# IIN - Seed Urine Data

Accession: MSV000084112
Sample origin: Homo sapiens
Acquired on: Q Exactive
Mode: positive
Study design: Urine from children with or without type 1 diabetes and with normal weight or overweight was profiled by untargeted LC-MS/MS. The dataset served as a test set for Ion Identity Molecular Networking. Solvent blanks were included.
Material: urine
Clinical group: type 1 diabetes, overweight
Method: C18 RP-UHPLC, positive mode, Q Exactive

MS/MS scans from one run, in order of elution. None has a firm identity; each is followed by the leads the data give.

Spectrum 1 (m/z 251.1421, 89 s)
61.040; 0.06 | 69.034; 0.31 "C4H5O+" | 69.070; 0.14 "C5H9+" | 76.022; 0.12 "C2H6NS+" | 84.044; 0.05 "C4H6NO+" | 86.060; 0.73 "C4H8NO+" | 87.063; 0.04 | 88.039; 0.17 "C3H6NO2+" | 91.054; 0.06 "C7H7+" | 95.086; 0.02 | 103.039; 0.17 "C4H7O3+" | 105.000; 0.04 "C3H5O2S+" | 114.066; 0.03 | 118.032; 0.08 "C4H8NOS+" | 120.048; 0.36 "C4H10NOS+" | 120.081; 0.05 "C8H10N+" | 121.065; 0.05 "C8H9O+" | 122.027; 1.00 "C3H8NO2S+" | 123.030; 0.06 | 124.023; 0.05 | 130.050; 0.07 "C5H8NO3+" | 132.055; 0.06 | 146.027; 0.08 | 146.063; 0.12 "C6H12NOS+" | 147.047; 0.05 "C6H11O2S+" | 147.056; 0.14 | 164.037; 0.46 "C5H10NO3S+" | 165.041; 0.04 | 188.074; 0.43 "C8H14NO2S+" | 188.107; 0.06 | 206.084; 0.18 "C8H16NO3S+" | 209.116; 0.10 | 233.092; 0.04 | 234.112; 0.06 | 234.149; 0.04 | 251.139; 0.06 "precursor"
Assignment: Best ion formula, uncertain: C10H23N2O3S+.

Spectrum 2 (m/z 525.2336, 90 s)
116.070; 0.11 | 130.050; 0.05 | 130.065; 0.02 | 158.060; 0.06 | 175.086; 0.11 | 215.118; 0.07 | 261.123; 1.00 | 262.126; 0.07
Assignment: Ranked ion formulas (unconfirmed): C23H39N2NaO8P+ 0.32; C27H33N4O7+ 0.13. Small ions: 116.070 C5H10NO2+.

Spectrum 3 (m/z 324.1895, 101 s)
58.065; 0.02 | 60.081; 1.00 "C3H10N+" | 84.081; 0.03 | 85.028; 0.37 "C4H5O2+" | 101.060; 0.02 | 121.028; 0.06 "C7H5O2+" | 130.050; 0.03 | 135.091; 0.35 "C8H11N2+" | 144.102; 0.10 "C7H14NO2+" | 161.064; 0.03 | 162.113; 0.06 "C7H16NO3+" | 163.087; 0.88 "C9H11N2O+" | 164.090; 0.02 | 181.049; 0.03 | 181.097; 0.31 "C9H13N2O2+" | 195.113; 0.09 "C10H15N2O2+" | 257.135; 0.02 | 265.118; 0.33 "C13H17N2O4+" | 266.121; 0.02 | 282.128; 0.03 | 324.191; 0.56 "precursor"
Assignment: Best ion formula, uncertain: C16H26N3O4+.

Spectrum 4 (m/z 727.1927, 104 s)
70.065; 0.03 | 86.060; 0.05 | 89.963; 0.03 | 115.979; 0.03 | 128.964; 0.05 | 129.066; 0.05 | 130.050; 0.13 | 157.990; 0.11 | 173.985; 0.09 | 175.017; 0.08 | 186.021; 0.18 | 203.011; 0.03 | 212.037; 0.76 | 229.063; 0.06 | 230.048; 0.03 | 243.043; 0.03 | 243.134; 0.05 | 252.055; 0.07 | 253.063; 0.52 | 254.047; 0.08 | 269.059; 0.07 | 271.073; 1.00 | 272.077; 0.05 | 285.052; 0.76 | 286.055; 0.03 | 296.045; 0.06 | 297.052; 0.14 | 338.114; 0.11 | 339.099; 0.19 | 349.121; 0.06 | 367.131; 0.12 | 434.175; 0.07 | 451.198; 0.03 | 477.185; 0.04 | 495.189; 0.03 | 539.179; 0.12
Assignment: Small ions: 130.050 C5H8NO3+, 129.066 C5H9N2O2+, 86.060 C4H8NO+.

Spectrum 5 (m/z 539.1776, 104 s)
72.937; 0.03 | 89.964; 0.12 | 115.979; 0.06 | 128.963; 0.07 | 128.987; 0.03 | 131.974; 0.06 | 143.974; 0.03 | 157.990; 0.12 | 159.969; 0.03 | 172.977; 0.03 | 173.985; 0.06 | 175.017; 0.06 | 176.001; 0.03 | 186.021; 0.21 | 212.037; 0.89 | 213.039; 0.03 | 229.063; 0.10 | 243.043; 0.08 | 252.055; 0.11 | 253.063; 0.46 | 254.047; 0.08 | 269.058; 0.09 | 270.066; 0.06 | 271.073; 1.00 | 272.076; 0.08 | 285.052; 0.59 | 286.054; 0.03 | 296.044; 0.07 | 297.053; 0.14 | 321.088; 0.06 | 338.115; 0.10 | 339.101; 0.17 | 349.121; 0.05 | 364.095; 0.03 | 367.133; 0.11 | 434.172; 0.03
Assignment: Ranked ion formulas (unconfirmed): C29H28N2NaO7+ 0.09.

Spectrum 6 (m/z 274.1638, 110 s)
56.050; 0.03 | 61.040; 0.06 | 69.070; 0.03 | 79.054; 0.03 | 84.044; 0.03 | 91.054; 0.03 | 93.070; 0.03 | 107.085; 0.08 "C8H11+" | 109.101; 0.02 | 124.112; 0.15 "C8H14N+" | 125.096; 0.02 | 129.066; 0.02 | 130.050; 0.09 "C5H8NO3+" | 135.080; 0.06 "C9H11O+" | 147.076; 0.03 | 152.107; 0.33 "C9H14NO+" | 153.091; 0.04 | 168.138; 0.12 "C10H18NO+" | 170.117; 1.00 "C9H16NO2+" | 171.081; 0.02 | 171.121; 0.04 | 180.102; 0.41 "C10H14NO2+" | 181.105; 0.02 | 186.149; 0.03 | 198.112; 0.25 "C10H16NO3+" | 210.149; 0.07 "C12H20NO2+" | 214.144; 0.03 | 216.123; 0.81 "C10H18NO4+" | 217.127; 0.04 | 228.159; 0.22 "C12H22NO3+" | 274.164; 0.14 "precursor"
Assignment: Likely formula C13H23NO5 ([M+H]+, ion C13H24NO5+). Likely class: Carboxylic acids and derivatives.

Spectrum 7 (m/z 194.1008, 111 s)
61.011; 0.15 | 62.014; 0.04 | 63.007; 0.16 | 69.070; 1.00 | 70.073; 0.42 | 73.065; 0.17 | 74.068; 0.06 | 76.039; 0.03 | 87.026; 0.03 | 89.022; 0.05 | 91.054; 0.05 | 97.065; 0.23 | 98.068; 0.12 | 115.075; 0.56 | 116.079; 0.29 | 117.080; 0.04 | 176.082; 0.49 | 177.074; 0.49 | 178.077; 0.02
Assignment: Mass differences fit NH3 to 177.074. Small ions: 115.075 C6H11O2+, 91.054 C7H7+, 73.065 C4H9O+, 69.070 C5H9+.

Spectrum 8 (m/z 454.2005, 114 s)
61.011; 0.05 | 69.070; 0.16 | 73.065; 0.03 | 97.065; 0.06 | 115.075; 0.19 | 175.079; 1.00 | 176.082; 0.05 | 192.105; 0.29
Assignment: Ranked ion formulas (unconfirmed): C21H32N3O6S+ 0.29. Small ions: 115.075 C6H11O2+, 97.065 C6H9O+, 69.070 C5H9+.

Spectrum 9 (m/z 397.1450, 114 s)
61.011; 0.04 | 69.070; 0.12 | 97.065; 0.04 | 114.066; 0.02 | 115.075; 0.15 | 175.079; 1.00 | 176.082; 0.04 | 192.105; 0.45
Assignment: Ranked ion formulas (unconfirmed): C18H26ClN4O2S+ 0.22. Small ions: 115.075 C6H11O2+, 69.070 C5H9+.

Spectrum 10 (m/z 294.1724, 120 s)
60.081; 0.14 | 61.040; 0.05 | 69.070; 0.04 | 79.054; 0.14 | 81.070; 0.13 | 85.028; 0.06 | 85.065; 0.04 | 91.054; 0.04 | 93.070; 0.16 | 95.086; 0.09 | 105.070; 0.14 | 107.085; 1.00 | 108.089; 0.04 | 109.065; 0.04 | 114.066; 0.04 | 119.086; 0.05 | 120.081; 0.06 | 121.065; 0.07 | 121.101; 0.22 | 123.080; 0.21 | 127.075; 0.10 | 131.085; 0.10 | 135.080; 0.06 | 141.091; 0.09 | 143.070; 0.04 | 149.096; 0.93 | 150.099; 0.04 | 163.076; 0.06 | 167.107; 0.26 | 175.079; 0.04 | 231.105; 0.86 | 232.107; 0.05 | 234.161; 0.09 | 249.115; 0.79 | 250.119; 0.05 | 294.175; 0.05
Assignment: Ranked ion formulas (unconfirmed): C13H28NO4S+ 0.59. Top candidate: [M+H]+ of C13H27NO4S. Assuming C13H28NO4S+: assigned ions: 249.115 C11H21O4S+, 231.105 C11H19O3S+, 167.107 C10H15O2+, 149.096 C10H13O+, 141.091 C8H13O2+, 135.080 C9H11O+, 131.085 C10H11+, 127.075 C7H11O2+, 123.080 C8H11O+, 121.101 C9H13+, 121.065 C8H9O+, 120.081 C8H10N+, 119.086 C9H11+, 107.085 C8H11+, 105.070 C8H9+, 95.086 C7H11+, 93.070 C7H9+, 91.054 C7H7+, 85.065 C5H9O+, 85.028 C4H5O2+, 81.070 C6H9+, 79.054 C6H7+, 60.081 C3H10N+. Mass differences fit C2H7N to 249.115.

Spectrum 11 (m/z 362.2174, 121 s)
60.081; 0.14 "C3H10N+" | 85.028; 0.40 "C4H5O2+" | 89.963; 0.03 | 93.070; 0.08 "C7H9+" | 95.085; 0.03 | 107.086; 0.13 "C8H11+" | 109.065; 0.09 "C7H9O+" | 114.066; 1.00 | 116.071; 0.02 | 119.085; 0.43 "C9H11+" | 121.101; 0.05 "C9H13+" | 123.117; 0.08 "C9H15+" | 131.985; 0.05 | 137.096; 0.29 "C9H13O+" | 144.102; 0.06 "C7H14NO2+" | 147.080; 0.20 "C10H11O+" | 149.096; 0.12 "C10H13O+" | 149.996; 0.16 | 151.111; 0.05 "C10H15O+" | 165.091; 0.29 "C10H13O2+" | 167.107; 0.11 "C10H15O2+" | 169.122; 0.06 "C10H17O2+" | 174.991; 0.15 | 175.975; 0.05 | 183.102; 0.09 "C10H15O3+" | 185.118; 0.02 | 193.001; 0.24 | 198.021; 0.03 | 201.112; 0.09 "C10H17O4+" | 231.104; 0.06 | 241.072; 0.10 | 242.077; 0.03 | 249.115; 0.07 | 261.064; 0.05 | 267.123; 0.03 | 362.217; 0.76 "precursor"
Assignment: Best ion formula, uncertain: C17H32NO7+. This ion alone may not settle the call.

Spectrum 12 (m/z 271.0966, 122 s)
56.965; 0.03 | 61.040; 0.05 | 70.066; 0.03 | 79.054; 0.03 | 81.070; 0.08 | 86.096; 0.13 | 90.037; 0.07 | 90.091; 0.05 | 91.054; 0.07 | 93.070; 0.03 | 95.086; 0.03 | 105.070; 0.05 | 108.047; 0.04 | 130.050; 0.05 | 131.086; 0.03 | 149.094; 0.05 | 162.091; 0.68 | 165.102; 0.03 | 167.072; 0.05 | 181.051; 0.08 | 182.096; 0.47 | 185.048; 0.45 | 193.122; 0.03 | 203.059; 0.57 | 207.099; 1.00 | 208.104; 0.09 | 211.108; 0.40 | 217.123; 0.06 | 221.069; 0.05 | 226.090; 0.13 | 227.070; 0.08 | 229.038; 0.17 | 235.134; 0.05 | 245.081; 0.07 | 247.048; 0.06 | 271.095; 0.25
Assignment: Small ions: 91.054 C7H7+, 90.091 C4H12NO+, 86.096 C5H12N+, 81.070 C6H9+.

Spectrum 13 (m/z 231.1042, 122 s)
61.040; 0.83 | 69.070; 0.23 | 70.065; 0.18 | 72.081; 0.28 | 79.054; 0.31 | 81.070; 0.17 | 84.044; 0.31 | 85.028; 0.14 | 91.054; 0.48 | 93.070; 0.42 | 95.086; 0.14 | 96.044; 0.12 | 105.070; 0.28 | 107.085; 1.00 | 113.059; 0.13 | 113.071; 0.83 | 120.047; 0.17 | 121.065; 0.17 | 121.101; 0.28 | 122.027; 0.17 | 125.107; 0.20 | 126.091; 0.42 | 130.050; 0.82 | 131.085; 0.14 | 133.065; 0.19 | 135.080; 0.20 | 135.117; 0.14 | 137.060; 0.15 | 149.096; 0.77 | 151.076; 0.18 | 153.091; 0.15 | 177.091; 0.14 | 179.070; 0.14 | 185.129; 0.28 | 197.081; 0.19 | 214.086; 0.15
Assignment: Small ions: 135.117 C10H15+, 121.101 C9H13+, 113.059 C6H9O2+, 107.085 C8H11+, 95.086 C7H11+, 93.070 C7H9+, 85.028 C4H5O2+, 81.070 C6H9+, 79.054 C6H7+, 69.070 C5H9+.

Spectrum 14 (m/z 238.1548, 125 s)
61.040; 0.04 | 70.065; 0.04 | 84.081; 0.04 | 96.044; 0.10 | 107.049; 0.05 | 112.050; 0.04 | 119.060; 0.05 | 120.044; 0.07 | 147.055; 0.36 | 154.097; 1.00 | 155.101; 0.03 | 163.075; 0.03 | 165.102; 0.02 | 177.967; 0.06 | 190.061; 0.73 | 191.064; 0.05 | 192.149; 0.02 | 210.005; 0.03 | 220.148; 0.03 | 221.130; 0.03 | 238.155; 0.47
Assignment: Best ion formula, uncertain: C12H20N3O2+.

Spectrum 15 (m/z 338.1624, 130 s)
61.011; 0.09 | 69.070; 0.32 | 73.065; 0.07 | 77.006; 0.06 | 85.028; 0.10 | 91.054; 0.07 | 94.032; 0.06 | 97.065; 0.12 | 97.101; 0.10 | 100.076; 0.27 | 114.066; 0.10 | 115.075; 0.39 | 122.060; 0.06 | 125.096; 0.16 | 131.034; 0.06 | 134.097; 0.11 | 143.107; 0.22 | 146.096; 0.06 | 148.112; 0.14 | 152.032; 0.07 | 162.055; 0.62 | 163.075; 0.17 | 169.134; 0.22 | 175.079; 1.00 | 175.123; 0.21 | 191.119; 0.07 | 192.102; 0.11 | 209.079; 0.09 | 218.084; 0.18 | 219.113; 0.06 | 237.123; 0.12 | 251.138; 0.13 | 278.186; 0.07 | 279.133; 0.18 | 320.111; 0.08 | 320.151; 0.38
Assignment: Ranked ion formulas (unconfirmed): C14H28NO6S+ 0.44. Mass differences fit H2O to 320.151. Small ions: 169.134 C9H17N2O+, 148.112 C10H14N+, 146.096 C10H12N+, 143.107 C8H15O2+, 134.097 C9H12N+, 131.034 C5H7O4+, 125.096 C8H13O+, 122.060 C7H8NO+, 115.075 C6H11O2+, 114.066 C4H8N3O+, 100.076 C5H10NO+, 97.101 C7H13+, 97.065 C6H9O+, 91.054 C7H7+, 85.028 C4H5O2+, 73.065 C4H9O+, 69.070 C5H9+.

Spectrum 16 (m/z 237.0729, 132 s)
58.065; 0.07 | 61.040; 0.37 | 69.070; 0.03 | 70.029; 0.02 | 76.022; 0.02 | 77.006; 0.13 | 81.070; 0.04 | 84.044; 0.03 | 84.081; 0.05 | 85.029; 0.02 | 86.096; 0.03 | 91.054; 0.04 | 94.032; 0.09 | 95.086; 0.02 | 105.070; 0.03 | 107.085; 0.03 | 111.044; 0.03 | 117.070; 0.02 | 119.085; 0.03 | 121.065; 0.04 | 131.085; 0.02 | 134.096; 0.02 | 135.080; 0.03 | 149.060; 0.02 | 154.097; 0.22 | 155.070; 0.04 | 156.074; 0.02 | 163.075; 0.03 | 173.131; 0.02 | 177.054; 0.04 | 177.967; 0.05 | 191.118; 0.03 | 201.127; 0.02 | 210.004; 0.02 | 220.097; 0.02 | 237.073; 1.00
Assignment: Mass differences fit C6H8O6 to 61.040. Small ions: 155.070 C8H11O3+, 154.097 C7H12N3O+, 135.080 C9H11O+, 121.065 C8H9O+, 111.044 C6H7O2+, 107.085 C8H11+, 105.070 C8H9+, 91.054 C7H7+, 86.096 C5H12N+, 84.081 C5H10N+, 84.044 C4H6NO+, 81.070 C6H9+, 69.070 C5H9+.
